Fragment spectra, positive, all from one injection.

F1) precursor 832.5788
832.582(65%) C46H84NNaO8P+ (precursor)
830.565(45%)
829.880(5%)
780.545(4%)
777.593(4%)
776.596(8%)
776.532(4%)
775.528(16%) C43H77NaO8P+
774.575(11%)
774.512(28%)
773.506(49%) C43H75NaO8P+
772.502(17%)
771.494(29%)
747.494(6%) C41H73NaO8P+
653.545(6%)
652.598(5%)
652.533(11%) C42H70NO4+
651.533(39%)
650.519(21%)
649.511(46%)
649.440(4%)
648.502(21%)
647.499(30%)
629.549(7%)
628.535(4%)
627.538(10%)
626.517(5%) C40H68NO4+
625.516(4%)
489.234(5%)
341.302(5%)
207.997(10%) C3H8NNaO6P+
203.178(4%)
184.072(70%)
164.991(5%)
146.982(100%) C2H5NaO4P+
86.099(13%)
-> Ion formula probably C46H84NNaO8P+. Likely class: Glycerophospholipids. Retention time: 9.7 min.

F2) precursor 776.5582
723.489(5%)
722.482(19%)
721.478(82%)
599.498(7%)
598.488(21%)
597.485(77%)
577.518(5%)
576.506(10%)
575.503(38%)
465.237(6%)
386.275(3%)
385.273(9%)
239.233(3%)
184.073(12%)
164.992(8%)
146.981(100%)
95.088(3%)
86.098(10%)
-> Ion formula probably C45H79NO7P+. Some main peaks are unassigned, so the spectrum may be mixed. Retention time: 9.7 min.

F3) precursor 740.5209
740.525(41%) C39H76NNaO8P+ (precursor)
738.547(100%)
738.154(5%)
737.832(6%)
737.494(14%)
737.160(17%)
736.821(14%)
698.484(13%)
697.479(20%) C37H71NaO8P+
684.498(11%)
683.500(21%)
604.525(6%)
603.533(18%) C37H72NaO4+
601.506(5%)
600.503(16%)
599.499(34%) C37H68NaO4+
598.491(24%)
597.487(67%)
578.520(12%)
577.522(25%) C37H69O4+
537.525(9%) C35H69O3+
442.246(5%)
330.274(4%)
312.262(7%)
311.256(26%)
237.215(5%)
219.212(4%)
203.177(5%)
185.081(8%) C9H13O4+
184.072(52%)
164.008(61%) C2H8NNaO4P+
146.984(14%) C4H4O4P+
120.967(17%)
109.099(4%)
95.087(4%)
83.087(5%)
-> The ion is C39H76NNaO8P+. Another ion of the same compound would help confirm this. Retention time: 9.7 min.

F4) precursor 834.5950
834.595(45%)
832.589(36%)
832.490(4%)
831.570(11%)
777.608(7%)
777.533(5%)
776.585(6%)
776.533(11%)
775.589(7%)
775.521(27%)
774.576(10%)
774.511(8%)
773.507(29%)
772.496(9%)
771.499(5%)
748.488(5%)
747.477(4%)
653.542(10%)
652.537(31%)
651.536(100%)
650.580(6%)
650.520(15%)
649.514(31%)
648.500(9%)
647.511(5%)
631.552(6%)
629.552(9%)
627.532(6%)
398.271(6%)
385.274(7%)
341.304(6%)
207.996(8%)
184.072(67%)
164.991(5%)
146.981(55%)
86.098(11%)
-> The ion is C48H85NO8P+. A better scan would help confirm this. Retention time: 9.8 min.

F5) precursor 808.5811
808.581(58%) C44H84NNaO8P+ (precursor)
806.566(61%)
752.525(2%)
751.521(8%) C41H77NaO8P+
750.512(16%)
749.510(35%) C41H75NaO8P+
748.496(21%)
747.493(37%)
627.526(5%)
626.522(14%)
625.517(32%)
624.505(18%)
623.501(34%)
623.437(2%)
605.545(4%)
604.536(7%)
603.531(15%)
602.525(7%)
601.519(14%)
465.237(5%) C23H39NaO6P+
263.235(3%)
207.996(4%)
185.076(3%)
184.072(42%)
164.990(7%)
146.981(100%) C2H5NaO4P+
86.097(8%) C5H12N+
-> Ion formula probably C44H84NNaO8P+. Retention time: 9.9 min.

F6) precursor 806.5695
806.567(59%) C46H81NO8P+ (precursor)
804.557(5%)
803.562(2%)
782.570(2%)
751.532(5%)
750.516(13%) C43H75O8P+•
749.508(33%) C43H74O8P+
748.498(17%)
747.495(36%) C43H72O8P+
745.473(3%)
627.523(4%)
626.522(14%)
625.514(36%)
624.501(14%) C40H66NO4+
623.501(35%)
622.487(3%)
621.493(3%)
604.536(4%)
603.535(12%) C39H71O4+
602.526(7%)
601.519(12%) C39H69O4+
467.252(3%)
465.238(4%)
265.248(2%)
226.949(3%)
184.073(23%)
164.992(8%)
146.981(100%)
109.102(3%)
86.098(9%)
-> Ion formula probably C46H81NO8P+. Retention time: 10.1 min.

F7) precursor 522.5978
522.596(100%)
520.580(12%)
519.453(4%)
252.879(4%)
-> The ion is C36H76N+. Retention time: 10.2 min.

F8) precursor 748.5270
746.163(6%)
745.494(6%)
611.543(10%) C41H71O3+
608.515(12%) C37H71NO3P+
607.518(10%)
606.559(8%)
605.545(43%)
604.537(77%)
603.533(22%) C39H71O4+
389.303(10%) C25H41O3+
388.259(11%) C20H39NO4P+
385.266(6%)
362.277(19%)
361.274(100%) C23H37O3+
330.279(6%) C22H36NO+
294.318(6%)
290.285(6%) C20H36N+
269.232(7%)
203.173(12%)
185.129(5%)
184.073(34%)
149.132(7%) C11H17+
133.101(7%) C10H13+
123.120(7%)
121.099(6%)
117.073(6%)
107.088(6%)
95.086(7%) C7H11+
-> The ion is C43H75NO7P+. A better scan would help confirm this. Retention time: 10.5 min.

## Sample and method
Species: Mus musculus
Mass spectrometer: impact
Preparation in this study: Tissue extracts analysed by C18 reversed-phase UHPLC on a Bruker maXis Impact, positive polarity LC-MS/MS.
Material: cervix
Method: C18 RP-UHPLC positive maXis Impact
Treatment: GBS colonization
Repository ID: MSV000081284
